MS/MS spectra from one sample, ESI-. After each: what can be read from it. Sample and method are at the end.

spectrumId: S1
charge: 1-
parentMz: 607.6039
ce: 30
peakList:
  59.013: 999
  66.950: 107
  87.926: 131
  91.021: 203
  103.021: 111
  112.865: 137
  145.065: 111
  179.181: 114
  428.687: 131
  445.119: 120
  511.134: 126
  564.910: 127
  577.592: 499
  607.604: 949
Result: Precursor loses CH2O to 577.592. Tentative composition C40H79O3-. A better scan would help confirm this. tR 20.4 min.

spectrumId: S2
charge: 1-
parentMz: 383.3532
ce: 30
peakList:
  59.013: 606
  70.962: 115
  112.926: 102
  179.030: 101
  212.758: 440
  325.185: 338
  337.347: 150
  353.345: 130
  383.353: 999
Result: Precursor loses CH2O2 to 337.347. Ion formula C24H47O3-; adduct and structure open. tR 20.5 min.

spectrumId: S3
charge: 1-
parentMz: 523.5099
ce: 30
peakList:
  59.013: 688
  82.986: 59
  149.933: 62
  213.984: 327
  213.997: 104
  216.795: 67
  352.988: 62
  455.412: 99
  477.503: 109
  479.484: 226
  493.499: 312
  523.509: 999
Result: Precursor loses CH2O2 to 477.503. Main product ions: 493.499 C33H65O2-, 479.484 C32H63O2-, 477.503 C33H65O-. Ion formula C34H67O3-; adduct and structure open. tR 20.6 min.

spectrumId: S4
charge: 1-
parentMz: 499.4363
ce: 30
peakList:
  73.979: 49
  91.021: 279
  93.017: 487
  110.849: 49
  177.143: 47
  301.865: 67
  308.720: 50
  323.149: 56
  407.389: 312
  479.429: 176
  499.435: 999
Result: Tentative composition C30H59O5-. This ion alone may not settle the call. tR 20.6 min.

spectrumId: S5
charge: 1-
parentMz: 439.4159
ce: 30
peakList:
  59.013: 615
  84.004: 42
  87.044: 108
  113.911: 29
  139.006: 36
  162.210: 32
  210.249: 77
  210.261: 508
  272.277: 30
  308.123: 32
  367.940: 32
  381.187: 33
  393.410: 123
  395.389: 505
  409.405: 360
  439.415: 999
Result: Precursor loses CH2O to 409.405, CH2O2 to 393.410. Tentative composition C28H55O3-. The call may need more than this one scan. tR 20.5 min.

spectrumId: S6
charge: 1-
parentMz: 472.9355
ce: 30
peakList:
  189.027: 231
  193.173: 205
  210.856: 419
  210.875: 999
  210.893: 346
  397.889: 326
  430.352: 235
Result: Likely inorganic or metal-containing ion. (p = 0.65) The spectrum may be mixed. tR 20.5 min.

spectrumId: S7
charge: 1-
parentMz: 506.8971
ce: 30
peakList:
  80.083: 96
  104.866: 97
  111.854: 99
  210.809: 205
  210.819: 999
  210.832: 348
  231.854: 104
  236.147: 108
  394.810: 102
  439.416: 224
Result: Likely inorganic or metal-containing ion. (p = 0.65). tR 20.6 min.

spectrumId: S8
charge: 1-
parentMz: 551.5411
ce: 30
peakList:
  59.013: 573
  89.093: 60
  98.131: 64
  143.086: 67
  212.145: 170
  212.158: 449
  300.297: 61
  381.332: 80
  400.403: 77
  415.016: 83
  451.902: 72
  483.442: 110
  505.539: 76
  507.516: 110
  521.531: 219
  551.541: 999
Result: Tentative composition C36H71O3-. tR 20.6 min.

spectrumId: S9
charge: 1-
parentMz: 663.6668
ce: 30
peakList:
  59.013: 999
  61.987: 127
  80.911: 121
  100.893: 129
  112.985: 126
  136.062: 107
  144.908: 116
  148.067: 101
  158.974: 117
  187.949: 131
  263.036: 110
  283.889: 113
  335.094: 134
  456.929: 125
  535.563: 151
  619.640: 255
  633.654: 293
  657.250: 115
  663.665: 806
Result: Likely inorganic or metal-containing ion. (p = 0.65). tR 20.7 min.

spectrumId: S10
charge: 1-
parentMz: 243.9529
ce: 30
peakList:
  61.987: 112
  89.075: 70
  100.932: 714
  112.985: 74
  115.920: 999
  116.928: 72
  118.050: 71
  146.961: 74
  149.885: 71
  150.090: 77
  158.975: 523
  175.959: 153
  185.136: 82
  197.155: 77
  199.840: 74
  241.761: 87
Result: Likely inorganic or metal-containing ion. (p = 0.80). tR 20.6 min.

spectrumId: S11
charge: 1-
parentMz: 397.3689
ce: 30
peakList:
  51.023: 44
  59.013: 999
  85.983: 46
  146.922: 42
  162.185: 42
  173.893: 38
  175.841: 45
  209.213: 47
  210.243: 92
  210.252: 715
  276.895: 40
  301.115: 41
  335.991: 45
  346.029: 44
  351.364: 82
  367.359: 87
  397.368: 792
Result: Ion formula C25H49O3-; adduct and structure open. tR 20.8 min.

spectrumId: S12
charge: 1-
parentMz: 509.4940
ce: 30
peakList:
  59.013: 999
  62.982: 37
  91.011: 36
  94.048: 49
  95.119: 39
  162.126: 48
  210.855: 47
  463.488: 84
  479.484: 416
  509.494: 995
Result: Assigned ions: 479.484 C32H63O2-, 463.488 C32H63O-. Tentative composition C33H65O3-. tR 20.5 min.

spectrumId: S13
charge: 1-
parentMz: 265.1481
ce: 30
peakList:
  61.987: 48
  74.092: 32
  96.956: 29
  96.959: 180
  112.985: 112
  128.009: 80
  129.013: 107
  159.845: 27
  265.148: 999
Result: Ion formula C12H25O4S-; adduct and structure open. A better scan would help confirm this. tR 20.4 min.

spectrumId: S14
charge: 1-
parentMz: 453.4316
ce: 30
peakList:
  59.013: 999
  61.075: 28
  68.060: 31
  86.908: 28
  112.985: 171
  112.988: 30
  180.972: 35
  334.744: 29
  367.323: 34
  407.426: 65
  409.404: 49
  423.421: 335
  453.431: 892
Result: Precursor loses CH2O to 423.421. Fragment formulas: 423.421 C28H55O2-, 409.404 C27H53O2-, 407.426 C28H55O-. Ion formula C29H57O3-; adduct and structure open. tR 20.7 min.

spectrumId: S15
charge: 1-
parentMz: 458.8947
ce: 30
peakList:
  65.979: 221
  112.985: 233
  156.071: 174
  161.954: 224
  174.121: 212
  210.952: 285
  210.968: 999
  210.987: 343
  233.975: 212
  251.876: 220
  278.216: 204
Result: Likely inorganic or metal-containing ion. (p = 0.65). tR 20.8 min.

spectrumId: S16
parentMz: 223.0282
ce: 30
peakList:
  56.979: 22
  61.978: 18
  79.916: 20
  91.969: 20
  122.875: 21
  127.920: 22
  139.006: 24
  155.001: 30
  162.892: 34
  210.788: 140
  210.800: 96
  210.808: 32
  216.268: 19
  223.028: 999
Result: Likely inorganic or metal-containing ion. (p = 0.65). tR 20.6 min.

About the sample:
MS platform: Thermo Q Exactive HF-X Orbitrap
Preparation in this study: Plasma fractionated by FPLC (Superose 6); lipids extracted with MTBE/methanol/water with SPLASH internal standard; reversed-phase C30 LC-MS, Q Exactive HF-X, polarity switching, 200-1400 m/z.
Run type: pooled QC
Method: reversed phase C30, polarity switching
Sample: material: Blood (plasma); sec fraction: QC Pool; sample source: Plasma VLDL Fraction
Data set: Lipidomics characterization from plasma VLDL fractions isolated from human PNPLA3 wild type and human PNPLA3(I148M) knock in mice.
